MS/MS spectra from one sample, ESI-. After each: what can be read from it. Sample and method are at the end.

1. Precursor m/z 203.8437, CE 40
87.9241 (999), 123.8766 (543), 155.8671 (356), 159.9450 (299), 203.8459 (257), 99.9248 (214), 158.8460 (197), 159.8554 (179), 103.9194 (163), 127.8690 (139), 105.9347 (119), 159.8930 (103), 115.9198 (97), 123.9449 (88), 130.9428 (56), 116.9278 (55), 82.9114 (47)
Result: Reads as inorganic or metal-containing ion. Confidence 0.80. The spectrum may be mixed. RT = 172 s

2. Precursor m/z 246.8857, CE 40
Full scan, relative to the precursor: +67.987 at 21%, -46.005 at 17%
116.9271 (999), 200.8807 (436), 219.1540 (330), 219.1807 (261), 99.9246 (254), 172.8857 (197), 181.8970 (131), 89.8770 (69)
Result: Reads as inorganic or metal-containing ion. Confidence 0.80. RT = 172 s

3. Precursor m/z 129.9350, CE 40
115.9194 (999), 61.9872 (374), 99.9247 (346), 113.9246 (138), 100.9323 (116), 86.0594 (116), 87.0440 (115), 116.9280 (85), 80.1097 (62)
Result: Reads as inorganic or metal-containing ion. Confidence 0.80. The spectrum may be mixed. RT = 172 s

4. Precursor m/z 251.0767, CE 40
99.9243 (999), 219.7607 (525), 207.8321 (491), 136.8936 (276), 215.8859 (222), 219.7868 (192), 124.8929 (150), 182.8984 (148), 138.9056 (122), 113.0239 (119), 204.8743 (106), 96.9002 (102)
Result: Reads as inorganic or metal-containing ion. Confidence 0.80. The spectrum may be mixed. RT = 171 s

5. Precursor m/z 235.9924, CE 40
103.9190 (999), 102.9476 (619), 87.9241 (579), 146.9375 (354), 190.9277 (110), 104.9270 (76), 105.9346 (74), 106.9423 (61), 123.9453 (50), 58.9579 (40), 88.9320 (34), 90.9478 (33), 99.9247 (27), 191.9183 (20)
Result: Reads as inorganic or metal-containing ion. Confidence 0.80. The spectrum may be mixed. RT = 172 s

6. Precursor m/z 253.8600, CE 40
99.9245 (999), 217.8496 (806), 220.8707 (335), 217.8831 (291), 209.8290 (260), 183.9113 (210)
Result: Reads as inorganic or metal-containing ion. Confidence 0.80. The spectrum may be mixed. RT = 171 s

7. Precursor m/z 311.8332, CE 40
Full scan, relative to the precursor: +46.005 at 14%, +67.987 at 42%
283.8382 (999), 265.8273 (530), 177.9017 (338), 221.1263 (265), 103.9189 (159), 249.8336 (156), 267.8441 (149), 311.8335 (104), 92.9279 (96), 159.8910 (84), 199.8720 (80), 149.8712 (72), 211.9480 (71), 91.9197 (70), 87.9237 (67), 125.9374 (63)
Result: Reads as inorganic or metal-containing ion. Confidence 0.80. RT = 174 s

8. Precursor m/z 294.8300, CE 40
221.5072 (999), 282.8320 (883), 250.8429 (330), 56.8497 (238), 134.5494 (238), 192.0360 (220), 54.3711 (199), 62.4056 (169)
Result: Reads as inorganic or metal-containing ion. This scan alone may not settle the call. Confidence 0.78. The spectrum may be mixed. RT = 173 s

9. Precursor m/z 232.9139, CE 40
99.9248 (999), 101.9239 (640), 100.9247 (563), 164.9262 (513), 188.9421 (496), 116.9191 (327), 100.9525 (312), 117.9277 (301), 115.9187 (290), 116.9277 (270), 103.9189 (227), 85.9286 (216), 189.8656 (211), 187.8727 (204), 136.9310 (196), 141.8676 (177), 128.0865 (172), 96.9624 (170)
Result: Reads as inorganic or metal-containing ion. Confidence 0.80. The spectrum may be mixed. RT = 171 s

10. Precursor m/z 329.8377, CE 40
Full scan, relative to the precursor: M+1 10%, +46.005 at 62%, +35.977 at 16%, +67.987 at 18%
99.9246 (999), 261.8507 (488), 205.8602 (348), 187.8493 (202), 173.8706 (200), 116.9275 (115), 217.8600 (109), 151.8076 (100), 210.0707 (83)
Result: Reads as inorganic or metal-containing ion. Confidence 0.80. RT = 171 s

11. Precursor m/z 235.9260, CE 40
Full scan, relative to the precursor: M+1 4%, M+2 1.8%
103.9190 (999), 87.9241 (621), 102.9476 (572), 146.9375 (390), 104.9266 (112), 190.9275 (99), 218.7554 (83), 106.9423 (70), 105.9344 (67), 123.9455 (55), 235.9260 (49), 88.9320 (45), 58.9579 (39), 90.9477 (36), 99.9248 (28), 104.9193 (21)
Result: Reads as inorganic or metal-containing ion. Confidence 0.80. RT = 173 s

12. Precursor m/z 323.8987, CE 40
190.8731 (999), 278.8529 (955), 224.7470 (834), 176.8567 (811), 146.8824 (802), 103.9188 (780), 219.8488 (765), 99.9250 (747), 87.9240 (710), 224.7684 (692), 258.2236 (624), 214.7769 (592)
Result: Reads as inorganic or metal-containing ion. Confidence 0.65. The spectrum may be mixed. RT = 169 s

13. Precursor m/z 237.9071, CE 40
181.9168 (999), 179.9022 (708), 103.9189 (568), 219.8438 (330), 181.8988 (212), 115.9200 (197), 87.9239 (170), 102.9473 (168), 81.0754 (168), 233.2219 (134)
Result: Reads as inorganic or metal-containing ion. Confidence 0.80. The spectrum may be mixed. RT = 174 s

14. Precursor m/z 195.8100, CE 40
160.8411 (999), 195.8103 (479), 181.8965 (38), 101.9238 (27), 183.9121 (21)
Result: Reads as inorganic or metal-containing ion. Confidence 0.80. RT = 170 s

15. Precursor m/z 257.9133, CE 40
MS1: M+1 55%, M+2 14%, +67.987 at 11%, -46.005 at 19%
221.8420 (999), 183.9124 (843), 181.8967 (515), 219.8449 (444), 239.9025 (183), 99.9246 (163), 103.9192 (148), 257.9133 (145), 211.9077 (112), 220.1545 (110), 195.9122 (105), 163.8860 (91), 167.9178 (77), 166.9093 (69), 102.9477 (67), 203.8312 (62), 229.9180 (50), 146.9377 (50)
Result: Reads as inorganic or metal-containing ion. Confidence 0.80. RT = 173 s

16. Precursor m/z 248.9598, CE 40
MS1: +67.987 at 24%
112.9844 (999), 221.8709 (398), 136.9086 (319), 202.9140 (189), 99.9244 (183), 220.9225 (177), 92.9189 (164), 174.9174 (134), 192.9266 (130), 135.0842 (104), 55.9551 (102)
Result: Reads as inorganic or metal-containing ion. Confidence 0.65. RT = 170 s

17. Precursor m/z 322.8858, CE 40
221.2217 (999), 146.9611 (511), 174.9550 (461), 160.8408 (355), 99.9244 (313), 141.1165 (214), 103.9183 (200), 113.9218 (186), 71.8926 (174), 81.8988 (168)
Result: Reads as inorganic or metal-containing ion. Confidence 0.65. The spectrum may be mixed. RT = 172 s

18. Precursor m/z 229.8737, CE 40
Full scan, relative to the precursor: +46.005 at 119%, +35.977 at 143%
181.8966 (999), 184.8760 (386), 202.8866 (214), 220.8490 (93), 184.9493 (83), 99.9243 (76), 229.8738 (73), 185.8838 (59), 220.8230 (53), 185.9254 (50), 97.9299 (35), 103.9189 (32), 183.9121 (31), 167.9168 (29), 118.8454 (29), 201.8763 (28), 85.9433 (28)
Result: Reads as inorganic or metal-containing ion. Confidence 0.80. RT = 170 s

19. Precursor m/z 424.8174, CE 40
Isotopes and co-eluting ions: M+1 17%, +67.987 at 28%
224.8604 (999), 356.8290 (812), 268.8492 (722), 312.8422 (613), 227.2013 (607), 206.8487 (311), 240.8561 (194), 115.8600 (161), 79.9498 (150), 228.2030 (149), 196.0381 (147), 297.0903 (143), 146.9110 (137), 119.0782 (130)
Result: Reads as inorganic or metal-containing ion. Confidence 0.80. RT = 171 s

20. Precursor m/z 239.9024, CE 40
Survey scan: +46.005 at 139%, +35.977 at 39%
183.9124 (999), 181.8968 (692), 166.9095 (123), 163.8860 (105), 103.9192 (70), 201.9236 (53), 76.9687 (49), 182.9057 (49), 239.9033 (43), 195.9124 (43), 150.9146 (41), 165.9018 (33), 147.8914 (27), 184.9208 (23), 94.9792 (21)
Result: Reads as inorganic or metal-containing ion. Confidence 0.80. RT = 173 s

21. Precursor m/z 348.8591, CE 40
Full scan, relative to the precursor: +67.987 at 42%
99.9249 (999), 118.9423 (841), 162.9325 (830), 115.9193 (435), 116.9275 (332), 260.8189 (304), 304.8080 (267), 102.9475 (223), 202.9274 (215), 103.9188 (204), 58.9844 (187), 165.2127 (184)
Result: Reads as inorganic or metal-containing ion. Confidence 0.80. RT = 174 s

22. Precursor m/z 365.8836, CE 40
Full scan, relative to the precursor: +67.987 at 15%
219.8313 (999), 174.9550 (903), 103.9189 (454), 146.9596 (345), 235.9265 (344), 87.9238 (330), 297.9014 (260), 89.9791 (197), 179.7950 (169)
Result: Reads as inorganic or metal-containing ion. Confidence 0.80. RT = 170 s

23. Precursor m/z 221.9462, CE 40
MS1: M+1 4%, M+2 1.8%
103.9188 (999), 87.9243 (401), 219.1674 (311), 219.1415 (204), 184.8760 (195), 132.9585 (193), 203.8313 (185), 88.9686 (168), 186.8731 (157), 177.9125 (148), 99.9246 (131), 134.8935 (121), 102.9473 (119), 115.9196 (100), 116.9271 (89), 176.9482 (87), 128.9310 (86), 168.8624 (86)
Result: Reads as inorganic or metal-containing ion. Confidence 0.80. RT = 170 s

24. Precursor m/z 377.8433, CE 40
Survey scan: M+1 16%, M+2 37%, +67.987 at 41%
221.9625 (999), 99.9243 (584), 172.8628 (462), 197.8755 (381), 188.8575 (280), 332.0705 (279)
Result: Reads as inorganic or metal-containing ion. Confidence 0.65. RT = 171 s

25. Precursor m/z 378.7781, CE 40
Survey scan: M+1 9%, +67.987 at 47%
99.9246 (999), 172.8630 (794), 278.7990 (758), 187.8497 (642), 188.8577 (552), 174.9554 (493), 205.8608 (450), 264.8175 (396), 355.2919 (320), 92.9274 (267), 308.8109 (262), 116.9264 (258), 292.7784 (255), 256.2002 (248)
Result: Reads as inorganic or metal-containing ion. Confidence 0.80. RT = 172 s

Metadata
Source: Edwardsiella tarda
Instrument: Agilent 6470A
Sample metadata: treatment: control (no arginine); strain: ATCC 15947; material: Bacterial cells; medium: M9 minimal medium; time: 5 h; chromatography: Normal phase; Agilent ZORBAX Eclipse Plus C18 (100 x 2.1 mm, 3.5 µm)
Project: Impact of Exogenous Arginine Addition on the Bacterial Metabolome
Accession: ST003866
